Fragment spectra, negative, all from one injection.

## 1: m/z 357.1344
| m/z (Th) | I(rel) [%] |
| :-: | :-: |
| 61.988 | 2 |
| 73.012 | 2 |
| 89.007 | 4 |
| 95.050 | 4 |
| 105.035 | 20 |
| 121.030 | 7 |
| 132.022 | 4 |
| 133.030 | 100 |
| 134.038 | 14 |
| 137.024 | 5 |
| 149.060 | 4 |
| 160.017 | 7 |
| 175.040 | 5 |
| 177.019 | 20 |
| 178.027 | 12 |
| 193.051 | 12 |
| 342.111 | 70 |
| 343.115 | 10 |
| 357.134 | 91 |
[M-H]- of C20H22O6; a weak lead is COc1cc(C=CC(=O)OCCc2ccc(OC)c(OC)c2)ccc1O or something close to it. Class: Cinnamic acids and derivatives. Collision energy 27.5.
Fragment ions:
- 95.050 C6H7O-
- 105.035 C7H5O-
- 121.030 C7H5O2-
- 133.030 C8H5O2-
- 134.038 C8H6O2-•
- 137.024 C7H5O3-
- 149.060 C9H9O2-
- 175.040 C10H7O3- (C10H14O3 lost)
- 177.019 C9H5O4- (C11H16O2 lost)
- 178.027 C9H6O4-•
- 193.051 C10H9O4- (C10H12O2 lost)
- 342.111 C19H18O6-•
- 357.134 precursor
Structure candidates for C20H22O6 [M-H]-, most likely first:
- COc1cc(C=CC(=O)OCCc2ccc(OC)c(OC)c2)ccc1O: 0.21
- COc1cc(C=CC(=O)OCCCc2ccc(O)c(OC)c2)ccc1O: 0.14
- COc1ccc(C=CC(=O)OCCc2ccc(OC)c(OC)c2)cc1O: 0.06
- COc1cc(C=CC(=O)OCc2cc(OC)c(OC)cc2C)ccc1O: 0.04
- not listed: 0.55

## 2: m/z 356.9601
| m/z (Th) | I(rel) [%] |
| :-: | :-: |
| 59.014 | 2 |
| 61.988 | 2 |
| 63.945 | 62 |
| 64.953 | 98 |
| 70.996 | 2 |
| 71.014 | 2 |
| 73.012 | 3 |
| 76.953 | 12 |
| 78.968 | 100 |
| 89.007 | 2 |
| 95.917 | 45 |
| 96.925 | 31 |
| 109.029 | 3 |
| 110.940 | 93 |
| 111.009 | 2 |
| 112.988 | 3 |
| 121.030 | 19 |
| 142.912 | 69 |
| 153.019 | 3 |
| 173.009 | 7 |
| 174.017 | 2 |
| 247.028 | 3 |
Likely inorganic or metal-containing ion. Collision energy 27.5.

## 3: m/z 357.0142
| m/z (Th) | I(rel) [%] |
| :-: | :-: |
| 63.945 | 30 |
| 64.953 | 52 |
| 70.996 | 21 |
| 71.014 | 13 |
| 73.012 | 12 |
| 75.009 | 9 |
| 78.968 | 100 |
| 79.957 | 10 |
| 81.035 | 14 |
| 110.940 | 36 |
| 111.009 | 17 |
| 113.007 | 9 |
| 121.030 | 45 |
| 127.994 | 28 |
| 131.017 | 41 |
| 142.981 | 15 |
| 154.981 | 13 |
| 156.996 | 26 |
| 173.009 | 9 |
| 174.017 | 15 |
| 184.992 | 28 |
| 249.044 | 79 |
By mass alone: 111.009 C5H3O3-, 81.035 C5H5O-, 75.009 C2H3O3-, 71.014 C3H3O2-. Candidate ion formulas, none certain: C14H14ClN2O3S2- (score 0.34, explains 84%). Collision energy 27.5.

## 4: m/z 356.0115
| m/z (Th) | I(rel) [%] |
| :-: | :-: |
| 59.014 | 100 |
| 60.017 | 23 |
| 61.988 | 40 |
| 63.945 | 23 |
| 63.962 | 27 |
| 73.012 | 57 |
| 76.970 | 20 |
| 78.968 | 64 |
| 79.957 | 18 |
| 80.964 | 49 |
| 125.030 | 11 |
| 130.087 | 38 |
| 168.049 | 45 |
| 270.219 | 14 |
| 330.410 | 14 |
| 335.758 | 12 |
Candidate ion formulas, none certain: C10H14NO9S2- (score 0.71, explains 64%). Under C10H14NO9S2-: assigned ions: 168.049 C8H10NOS-, 130.087 C6H12NO2-, 78.968 CH3S2-, 76.970 CHO2S-, 73.012 C3H5S-, 59.014 C2H3O2-. Collision energy 27.5.

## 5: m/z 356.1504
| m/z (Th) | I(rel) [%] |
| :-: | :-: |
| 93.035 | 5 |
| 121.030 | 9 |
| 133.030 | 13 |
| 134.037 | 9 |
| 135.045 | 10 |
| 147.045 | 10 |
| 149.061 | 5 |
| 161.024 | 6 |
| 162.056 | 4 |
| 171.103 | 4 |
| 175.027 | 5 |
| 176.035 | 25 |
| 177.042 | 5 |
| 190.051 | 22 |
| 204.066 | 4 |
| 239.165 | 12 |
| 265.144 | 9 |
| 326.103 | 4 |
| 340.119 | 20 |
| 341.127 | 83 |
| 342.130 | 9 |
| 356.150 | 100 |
[M-H]- of C20H23NO5; a weak lead is COc1cc(C=CC(=O)NCCc2ccc(OC)c(OC)c2)ccc1O or something close to it. Collision energy 27.5.
Fragment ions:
- 93.035 C6H5O-
- 121.030 C7H5O2-
- 133.030 C8H5O2-
- 134.037 C8H6O2-•
- 135.045 C8H7O2-
- 147.045 C9H7O2-
- 149.061 C9H9O2-
- 161.024 C9H5O3- (C11H17NO2 lost)
- 162.056 C9H8NO2- (C11H14O3 lost)
- 171.103 C9H15O3- (C11H7NO2 lost)
- 176.035 C9H6NO3- (C11H16O2 lost)
- 190.051 C10H8NO3- (C10H14O2 lost)
- 340.119 C19H18NO5- (CH4 lost)
- 341.127 C19H19NO5-•
- 356.150 precursor
Structure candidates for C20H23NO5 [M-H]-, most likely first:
- COc1cc(C=CC(=O)NCCc2ccc(OC)c(OC)c2)ccc1O: 0.33
- COc1ccc(C=CC(O)=NCCc2ccc(OC)c(OC)c2)cc1O: 0.08
- COc1cc(CCNC(=O)C=Cc2ccc(OC)c(OC)c2)ccc1O (in silico): 0.05
- not listed: 0.54

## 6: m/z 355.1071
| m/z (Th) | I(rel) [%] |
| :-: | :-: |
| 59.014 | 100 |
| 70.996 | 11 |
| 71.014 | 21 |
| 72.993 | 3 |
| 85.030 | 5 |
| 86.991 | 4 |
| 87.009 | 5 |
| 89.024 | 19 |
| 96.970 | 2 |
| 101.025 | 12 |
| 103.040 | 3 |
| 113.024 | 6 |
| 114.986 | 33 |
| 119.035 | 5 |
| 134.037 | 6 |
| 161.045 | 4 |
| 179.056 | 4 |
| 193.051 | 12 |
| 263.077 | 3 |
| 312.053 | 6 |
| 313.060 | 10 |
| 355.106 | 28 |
Tentative composition C13H23O9S-. Collision energy 27.5.
Fragment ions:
- 59.014 C2H3O2-
- 70.996 C3H3S-
- 71.014 C3H3O2-
- 85.030 C4H5O2-
- 87.009 C3H3O3-
- 89.024 C3H5O3-
- 101.025 C4H5O3-
- 113.024 C5H5O3-
- 114.986 C4H3O2S-
- 119.035 C4H7O4-
- 161.045 C6H9O5- (C7H14O4S lost)
- 193.051 C10H9O4- (C3H14O5S lost)
- 313.060 C10H17O9S- (C3H6 lost)
- 355.106 precursor
Structure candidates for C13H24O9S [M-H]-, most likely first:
- COC1OC(CO)C(O)C(OC2OC(CSC)C(O)C2O)C1O: 0.11
- COC1OC(CO)C(OC2OC(CSC)C(O)C2O)C(O)C1O: 0.08
- CC1C(S)OC(CO)C(OC2OC(CO)C(O)C(O)C2O)C1O: 0.06
- CC1OC(CO)C(OC2OC(CS)C(O)C(O)C2O)C(O)C1O: 0.06
- COC1OC(CO)C(O)C(O)C1OC1OC(CSC)C(O)C1O: 0.05
- not listed: 0.64

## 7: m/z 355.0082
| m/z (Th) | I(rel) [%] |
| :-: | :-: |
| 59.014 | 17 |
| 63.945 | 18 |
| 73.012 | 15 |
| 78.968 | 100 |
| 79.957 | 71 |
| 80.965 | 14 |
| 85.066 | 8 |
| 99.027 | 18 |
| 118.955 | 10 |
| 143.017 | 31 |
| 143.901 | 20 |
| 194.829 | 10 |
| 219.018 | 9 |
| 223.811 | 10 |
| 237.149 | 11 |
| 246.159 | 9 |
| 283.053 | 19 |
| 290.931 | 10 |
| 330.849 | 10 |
By mass alone: 85.066 C5H9O-, 59.014 C2H3O2-. Collision energy 27.5.

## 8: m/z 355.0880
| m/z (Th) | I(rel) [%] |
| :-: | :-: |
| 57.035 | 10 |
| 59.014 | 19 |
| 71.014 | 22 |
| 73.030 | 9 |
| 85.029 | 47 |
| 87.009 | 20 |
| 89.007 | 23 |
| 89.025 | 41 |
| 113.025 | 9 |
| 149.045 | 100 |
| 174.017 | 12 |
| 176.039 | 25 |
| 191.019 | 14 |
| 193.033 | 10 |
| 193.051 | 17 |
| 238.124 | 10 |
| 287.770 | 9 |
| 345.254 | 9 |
Tentative composition C12H19O12-. Collision energy 27.5.
Fragment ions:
- 57.035 C3H5O-
- 59.014 C2H3O2-
- 71.014 C3H3O2-
- 73.030 C3H5O2-
- 85.029 C4H5O2-
- 87.009 C3H3O3-
- 89.025 C3H5O3-
- 113.025 C5H5O3-
- 149.045 C5H9O5-
- 174.017 C6H6O6-•
- 191.019 C6H7O7- (C6H12O5 lost)
- 193.051 C10H9O4- (C2H10O8 lost)
Structure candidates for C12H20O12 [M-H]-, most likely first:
- Glca-gal, O=C(O)C1OC(OC2C(O)C(O)OC(CO)C2O)C(O)C(O)C1O: 0.16
- CC1OC(OOC2OC(C(=O)O)C(O)C(O)C2O)C(O)C(O)C1O: 0.07
- O=C(O)C1OC(OC2(CO)OC(CO)C(O)C2O)C(O)C(O)C1O: 0.05
- 2-O-Glucopyranuronosyl-mannose, O=C(O)C1OC(OC2C(O)OC(CO)C(O)C2O)C(O)C(O)C1O: 0.05
- 4-O-Glucopyranuronosyl-galactose, O=C(O)C1OC(OC2C(CO)OC(O)C(O)C2O)C(O)C(O)C1O: 0.05
- not listed: 0.62

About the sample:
Study organism: Allium macrostemon
MS platform: Q Exactive
Study: Reference metabolome of Allium macrostemon, several tissues, redundant spectra removed
